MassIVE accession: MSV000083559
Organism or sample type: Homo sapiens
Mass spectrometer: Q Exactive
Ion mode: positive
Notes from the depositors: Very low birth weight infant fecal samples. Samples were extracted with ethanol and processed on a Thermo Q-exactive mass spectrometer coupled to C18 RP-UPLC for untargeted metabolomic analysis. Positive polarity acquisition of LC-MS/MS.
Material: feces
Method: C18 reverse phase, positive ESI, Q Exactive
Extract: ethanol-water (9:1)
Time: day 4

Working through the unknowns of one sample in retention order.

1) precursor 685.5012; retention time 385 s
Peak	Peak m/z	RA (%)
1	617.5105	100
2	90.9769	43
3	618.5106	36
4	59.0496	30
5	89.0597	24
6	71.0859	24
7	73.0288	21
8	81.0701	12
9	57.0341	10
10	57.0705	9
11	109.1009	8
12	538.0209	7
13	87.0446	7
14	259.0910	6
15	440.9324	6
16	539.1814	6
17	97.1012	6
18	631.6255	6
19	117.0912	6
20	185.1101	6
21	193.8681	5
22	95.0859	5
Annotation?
By mass alone: 89.0597 C4H9O2+, 81.0701 C6H9+, 73.0288 C3H5O2+, 71.0859 C5H11+, 59.0496 C3H7O+. Commonly read as 89.0597 (polyethylene glycol unit), though other structures fit.

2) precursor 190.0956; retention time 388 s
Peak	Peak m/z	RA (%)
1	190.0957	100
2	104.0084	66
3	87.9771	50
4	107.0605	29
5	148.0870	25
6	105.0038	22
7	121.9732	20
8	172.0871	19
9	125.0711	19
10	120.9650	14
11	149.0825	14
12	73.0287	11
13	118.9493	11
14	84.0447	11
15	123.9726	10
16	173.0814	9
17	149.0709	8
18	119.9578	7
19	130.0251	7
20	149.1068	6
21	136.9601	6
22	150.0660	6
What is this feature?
By mass alone: 107.0605 C6H7N2+, 84.0447 C4H6NO+. Commonly read as 84.0447 (glutamate or glutamine fragment), though other structures fit.

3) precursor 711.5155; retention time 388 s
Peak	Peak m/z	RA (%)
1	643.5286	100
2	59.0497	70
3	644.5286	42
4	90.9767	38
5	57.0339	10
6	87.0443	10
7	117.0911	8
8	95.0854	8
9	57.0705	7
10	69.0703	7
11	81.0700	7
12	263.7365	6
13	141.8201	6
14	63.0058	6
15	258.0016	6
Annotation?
By mass alone: 95.0854 C7H11+, 87.0443 C4H7O2+, 59.0497 C3H7O+, 57.0705 C4H9+, 57.0339 C3H5O+.

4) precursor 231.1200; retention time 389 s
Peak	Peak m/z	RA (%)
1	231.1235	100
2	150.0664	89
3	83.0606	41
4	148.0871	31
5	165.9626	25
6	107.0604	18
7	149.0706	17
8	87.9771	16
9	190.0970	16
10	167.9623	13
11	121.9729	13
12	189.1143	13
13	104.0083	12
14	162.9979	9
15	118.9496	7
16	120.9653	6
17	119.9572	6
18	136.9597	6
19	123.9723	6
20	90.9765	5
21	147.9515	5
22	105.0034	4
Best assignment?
By mass alone: 107.0604 C6H7N2+, 83.0606 C4H7N2+.

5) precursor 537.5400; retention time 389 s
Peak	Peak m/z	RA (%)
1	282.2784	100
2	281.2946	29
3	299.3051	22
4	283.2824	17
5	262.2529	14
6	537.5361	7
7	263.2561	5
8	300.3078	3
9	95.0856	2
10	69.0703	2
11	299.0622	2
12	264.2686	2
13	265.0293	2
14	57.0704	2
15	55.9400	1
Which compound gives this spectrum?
Fragment formulas: 282.2784 C18H36NO+, 281.2946 C18H37N2+. Likely N-[2-(hexadecanoylamino)ethyl]hexadecanamide, CCCCCCCCCCCCCCCC(=O)NCCNC(=O)CCCCCCCCCCCCCCC or a close isomer (C34H68N2O2, [M+H]+). Class: Fatty Acyls. (p = 0.71).
Structure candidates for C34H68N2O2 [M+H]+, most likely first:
  N-[2-(hexadecanoylamino)ethyl]hexadecanamide, CCCCCCCCCCCCCCCC(=O)NCCNC(=O)CCCCCCCCCCCCCCC: 71%
  something else: 29%

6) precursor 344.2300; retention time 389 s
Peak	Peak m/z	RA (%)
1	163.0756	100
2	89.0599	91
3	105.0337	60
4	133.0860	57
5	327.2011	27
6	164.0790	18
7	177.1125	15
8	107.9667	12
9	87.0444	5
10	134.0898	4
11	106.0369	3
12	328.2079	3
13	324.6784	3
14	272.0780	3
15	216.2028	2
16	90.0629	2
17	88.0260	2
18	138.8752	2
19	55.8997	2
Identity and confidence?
Fragments: 163.0756 C10H11O2+, 105.0337 C7H5O+, 89.0599 C4H9O2+. [M+NH4]+ of C14H30O8, probably heptaethylene glycol, OCCOCCOCCOCCOCCOCCOCCO. Class: Organooxygen compounds. (p = 0.89).
Structure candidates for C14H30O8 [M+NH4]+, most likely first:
  heptaethylene glycol, OCCOCCOCCOCCOCCOCCOCCO: 89%
  something else: 11%

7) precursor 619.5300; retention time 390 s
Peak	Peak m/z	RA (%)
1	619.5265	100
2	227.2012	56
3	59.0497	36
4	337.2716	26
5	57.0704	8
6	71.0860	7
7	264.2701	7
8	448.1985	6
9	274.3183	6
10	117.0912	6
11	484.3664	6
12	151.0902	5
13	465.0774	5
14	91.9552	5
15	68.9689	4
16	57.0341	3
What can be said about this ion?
Main product ions: 227.2012 C14H27O2+, 59.0497 C3H7O+, 57.0704 C4H9+. Ion formula probably C39H71O5+. (p = 0.51)

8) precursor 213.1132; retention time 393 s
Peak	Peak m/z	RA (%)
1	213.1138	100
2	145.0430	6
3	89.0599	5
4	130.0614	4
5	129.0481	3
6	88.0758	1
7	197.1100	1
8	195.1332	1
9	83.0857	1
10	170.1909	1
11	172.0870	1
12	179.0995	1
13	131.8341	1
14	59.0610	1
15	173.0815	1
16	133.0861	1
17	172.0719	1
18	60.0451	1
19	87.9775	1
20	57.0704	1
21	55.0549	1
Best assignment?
By mass alone: 89.0599 C4H9O2+, 88.0758 C4H10NO+, 83.0857 C6H11+, 60.0451 C2H6NO+, 59.0610 C2H7N2+. Commonly read as 89.0599 (polyethylene glycol unit), though other structures fit.

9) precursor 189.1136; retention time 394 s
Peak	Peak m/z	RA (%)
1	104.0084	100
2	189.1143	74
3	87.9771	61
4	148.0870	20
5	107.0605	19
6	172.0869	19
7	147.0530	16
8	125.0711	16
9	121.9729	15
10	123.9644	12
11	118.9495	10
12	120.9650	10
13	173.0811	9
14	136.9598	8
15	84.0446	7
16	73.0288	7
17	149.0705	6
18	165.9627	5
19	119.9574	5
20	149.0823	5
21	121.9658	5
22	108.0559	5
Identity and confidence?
Neutral losses: NH3 to 172.0869. Assigned ions: 172.0869 C10H10N3+, 149.0823 C7H9N4+, 148.0870 C8H10N3+, 108.0559 C5H6N3+, 107.0605 C6H7N2+. Ion formula probably C10H13N4+. Much of the strong signal is not assigned to this ion.

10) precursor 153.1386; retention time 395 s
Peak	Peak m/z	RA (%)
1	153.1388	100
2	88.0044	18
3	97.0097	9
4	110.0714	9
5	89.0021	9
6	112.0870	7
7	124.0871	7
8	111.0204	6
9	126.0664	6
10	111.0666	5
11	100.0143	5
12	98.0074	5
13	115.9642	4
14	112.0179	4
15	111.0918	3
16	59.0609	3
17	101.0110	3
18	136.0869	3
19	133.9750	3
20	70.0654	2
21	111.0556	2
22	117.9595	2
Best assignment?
Neutral losses: C3H6 to 111.0918. Ion formula probably C9H17N2+. A better scan would help confirm this.

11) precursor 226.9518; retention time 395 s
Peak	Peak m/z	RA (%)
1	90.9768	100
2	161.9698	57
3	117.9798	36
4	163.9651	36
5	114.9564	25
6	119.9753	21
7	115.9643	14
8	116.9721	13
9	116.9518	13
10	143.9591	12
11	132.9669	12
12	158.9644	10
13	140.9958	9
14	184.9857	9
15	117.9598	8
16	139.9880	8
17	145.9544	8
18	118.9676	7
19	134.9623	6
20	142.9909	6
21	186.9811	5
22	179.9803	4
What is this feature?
Reads as inorganic or metal-containing ion. (p = 0.80)

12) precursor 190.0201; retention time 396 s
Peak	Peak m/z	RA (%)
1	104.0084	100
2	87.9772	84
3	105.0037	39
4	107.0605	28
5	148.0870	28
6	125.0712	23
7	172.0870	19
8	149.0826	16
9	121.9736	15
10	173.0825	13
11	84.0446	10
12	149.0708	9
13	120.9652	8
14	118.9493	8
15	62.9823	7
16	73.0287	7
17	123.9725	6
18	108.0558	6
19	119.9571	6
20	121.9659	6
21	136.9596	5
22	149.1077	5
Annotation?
No confident match or formula.

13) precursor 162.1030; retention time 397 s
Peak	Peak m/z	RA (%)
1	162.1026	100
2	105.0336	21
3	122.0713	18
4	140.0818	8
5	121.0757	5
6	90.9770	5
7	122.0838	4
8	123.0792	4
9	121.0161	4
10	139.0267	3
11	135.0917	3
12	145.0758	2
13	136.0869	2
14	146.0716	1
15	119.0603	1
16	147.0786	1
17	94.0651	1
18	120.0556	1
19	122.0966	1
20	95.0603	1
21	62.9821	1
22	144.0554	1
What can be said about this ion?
Neutral losses: NH3 to 145.0758, HCN to 135.0917. Main product ions: 135.0917 C8H11N2+, 122.0713 C6H8N3+, 121.0757 C7H9N2+. Likely formula C9H11N3 ([M+H]+, ion C9H12N3+).

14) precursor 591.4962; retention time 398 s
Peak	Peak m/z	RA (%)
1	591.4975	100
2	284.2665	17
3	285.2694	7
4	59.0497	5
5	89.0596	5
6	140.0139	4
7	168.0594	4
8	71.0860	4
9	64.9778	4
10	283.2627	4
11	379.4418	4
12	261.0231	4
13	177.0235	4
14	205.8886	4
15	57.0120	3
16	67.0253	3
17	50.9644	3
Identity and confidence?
Ion formula probably C35H68NaO5+. This ion alone may not settle the call.

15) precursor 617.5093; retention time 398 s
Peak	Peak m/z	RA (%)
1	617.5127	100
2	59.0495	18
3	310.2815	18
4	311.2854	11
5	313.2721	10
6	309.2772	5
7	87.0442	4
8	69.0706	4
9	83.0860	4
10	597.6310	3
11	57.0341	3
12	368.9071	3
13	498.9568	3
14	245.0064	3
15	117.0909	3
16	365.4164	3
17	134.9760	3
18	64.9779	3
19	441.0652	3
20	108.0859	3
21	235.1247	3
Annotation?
Ion formula probably C37H70NaO5+. This ion alone may not settle the call.

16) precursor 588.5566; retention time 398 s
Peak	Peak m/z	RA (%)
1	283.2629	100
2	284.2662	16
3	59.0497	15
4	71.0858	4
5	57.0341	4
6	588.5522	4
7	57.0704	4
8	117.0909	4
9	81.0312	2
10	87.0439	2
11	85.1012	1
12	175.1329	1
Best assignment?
Main product ions: 283.2629 C18H35O2+, 59.0497 C3H7O+. [M+NH4]+ of C35H70O5; a weak lead is 2-[2-(2-tridecoxyethoxy)ethoxy]ethyl hexadecanoate, CCCCCCCCCCCCCCCC(=O)OCCOCCOCCOCCCCCCCCCCCCC or something close to it. (p = 0.51).
Structure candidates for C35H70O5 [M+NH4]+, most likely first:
  2-[2-(2-tridecoxyethoxy)ethoxy]ethyl hexadecanoate, CCCCCCCCCCCCCCCC(=O)OCCOCCOCCOCCCCCCCCCCCCC: 51%
  something else: 49%

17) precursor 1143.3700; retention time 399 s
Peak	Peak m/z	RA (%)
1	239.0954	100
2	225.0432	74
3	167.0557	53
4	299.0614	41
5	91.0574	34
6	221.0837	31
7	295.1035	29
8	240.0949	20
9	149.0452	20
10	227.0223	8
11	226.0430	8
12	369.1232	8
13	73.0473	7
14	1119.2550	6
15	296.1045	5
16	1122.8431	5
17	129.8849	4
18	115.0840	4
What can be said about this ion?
Reads as siloxane background ion. (p = 0.95)

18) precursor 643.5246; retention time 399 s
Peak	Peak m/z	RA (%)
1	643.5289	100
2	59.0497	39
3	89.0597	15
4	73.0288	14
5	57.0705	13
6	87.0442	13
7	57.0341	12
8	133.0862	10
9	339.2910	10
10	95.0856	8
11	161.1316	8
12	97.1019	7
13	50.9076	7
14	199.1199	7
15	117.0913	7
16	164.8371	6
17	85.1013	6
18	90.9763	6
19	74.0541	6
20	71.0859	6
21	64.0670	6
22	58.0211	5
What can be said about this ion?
Ion formula probably C39H72NaO5+.

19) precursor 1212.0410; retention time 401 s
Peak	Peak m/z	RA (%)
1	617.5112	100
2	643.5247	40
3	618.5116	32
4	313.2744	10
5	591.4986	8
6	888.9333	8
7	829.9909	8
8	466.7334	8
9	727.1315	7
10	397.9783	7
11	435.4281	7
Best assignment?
Ion formula probably C74H140NaO10+. Much of the strong signal is not assigned to this ion.

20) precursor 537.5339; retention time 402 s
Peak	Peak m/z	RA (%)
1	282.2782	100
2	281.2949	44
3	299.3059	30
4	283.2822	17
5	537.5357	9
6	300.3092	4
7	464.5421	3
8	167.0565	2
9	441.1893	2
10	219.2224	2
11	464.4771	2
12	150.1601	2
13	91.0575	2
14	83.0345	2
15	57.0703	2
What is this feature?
Assigned ions: 299.3059 C18H39N2O+, 282.2782 C18H36NO+, 281.2949 C18H37N2+. [M+H]+ of C34H68N2O2; a weak lead is N-[2-(hexadecanoylamino)ethyl]hexadecanamide, CCCCCCCCCCCCCCCC(=O)NCCNC(=O)CCCCCCCCCCCCCCC or something close to it. Class: Fatty Acyls. (p = 0.68).
Structure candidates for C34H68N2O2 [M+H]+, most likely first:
  N-[2-(hexadecanoylamino)ethyl]hexadecanamide, CCCCCCCCCCCCCCCC(=O)NCCNC(=O)CCCCCCCCCCCCCCC: 68%
  something else: 32%

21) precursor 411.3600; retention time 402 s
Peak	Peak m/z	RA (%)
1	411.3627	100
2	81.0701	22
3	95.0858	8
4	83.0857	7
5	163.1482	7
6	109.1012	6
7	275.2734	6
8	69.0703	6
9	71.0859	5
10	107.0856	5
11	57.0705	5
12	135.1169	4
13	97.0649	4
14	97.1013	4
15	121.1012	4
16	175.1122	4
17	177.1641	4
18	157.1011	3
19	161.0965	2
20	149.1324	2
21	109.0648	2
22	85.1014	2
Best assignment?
Fragment formulas: 95.0858 C7H11+, 83.0857 C6H11+, 81.0701 C6H9+. Likely formula C29H46O ([M+H]+, ion C29H47O+). Class: Steroids and steroid derivatives. (p = 0.78).
Structure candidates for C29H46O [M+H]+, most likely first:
  Stigmasta-4,6-dien-3-one, CCC(CCC(C)C1CCC2C3C=CC4=CC(=O)CCC4(C)C3CCC12C)C(C)C: 40%
  Stigmasta-3,5-dien-7-one, CCC(CCC(C)C1CCC2C3C(=O)C=C4C=CCCC4(C)C3CCC12C)C(C)C: 6%
  CCC(CCC(C)C1CCC2C3CC(=O)C4=CC=CCC4(C)C3CCC12C)C(C)C: 4%
  something else: 50%

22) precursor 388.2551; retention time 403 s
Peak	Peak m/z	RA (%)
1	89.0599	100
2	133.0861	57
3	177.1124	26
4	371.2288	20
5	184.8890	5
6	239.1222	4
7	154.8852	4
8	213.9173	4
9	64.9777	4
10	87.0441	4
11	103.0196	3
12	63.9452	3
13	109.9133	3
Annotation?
Neutral losses: NH3 to 371.2288. Fragments: 133.0861 C6H13O3+, 89.0599 C4H9O2+. [M+NH4]+ of C16H34O9, probably Octaethylene glycol, OCCOCCOCCOCCOCCOCCOCCOCCO. Class: Organooxygen compounds. (p = 0.89).
Structure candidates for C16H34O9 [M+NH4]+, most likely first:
  Octaethylene glycol, OCCOCCOCCOCCOCCOCCOCCOCCO: 89%
  something else: 11%
